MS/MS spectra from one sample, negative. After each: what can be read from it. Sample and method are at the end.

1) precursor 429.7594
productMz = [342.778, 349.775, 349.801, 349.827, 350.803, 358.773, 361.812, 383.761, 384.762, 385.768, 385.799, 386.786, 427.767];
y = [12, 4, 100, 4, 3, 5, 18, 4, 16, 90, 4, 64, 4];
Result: Likely inorganic or metal-containing ion. (p = 0.65). CE 35.

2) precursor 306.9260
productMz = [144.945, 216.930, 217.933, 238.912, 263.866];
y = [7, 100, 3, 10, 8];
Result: Ion formula probably C9H5BrFO6-. (p = 0.54). CE 35.
Annotated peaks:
216.930 C7H3BrFO2- loss of C2H2O4
Chance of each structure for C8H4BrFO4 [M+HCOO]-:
2-bromo-5-fluoroterephthalic acid, O=C(O)c1cc(Br)c(C(=O)O)cc1F 0.14
not listed 0.86

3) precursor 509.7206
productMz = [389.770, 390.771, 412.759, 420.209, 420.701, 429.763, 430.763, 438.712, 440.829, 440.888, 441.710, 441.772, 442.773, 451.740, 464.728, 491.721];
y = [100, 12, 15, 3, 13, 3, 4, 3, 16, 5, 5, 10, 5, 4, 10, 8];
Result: Likely inorganic or metal-containing ion. (p = 0.80). CE 35.

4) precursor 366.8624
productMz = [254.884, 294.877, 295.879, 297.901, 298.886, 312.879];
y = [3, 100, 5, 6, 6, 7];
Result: Likely inorganic or metal-containing ion. (p = 0.80). CE 35.

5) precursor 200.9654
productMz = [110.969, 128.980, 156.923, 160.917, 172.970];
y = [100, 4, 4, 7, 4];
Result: Likely inorganic or metal-containing ion. (p = 0.80). CE 35.

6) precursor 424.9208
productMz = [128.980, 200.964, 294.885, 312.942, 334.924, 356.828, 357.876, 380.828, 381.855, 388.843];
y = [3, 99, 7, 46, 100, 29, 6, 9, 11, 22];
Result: Likely inorganic or metal-containing ion. (p = 0.80). CE 35.
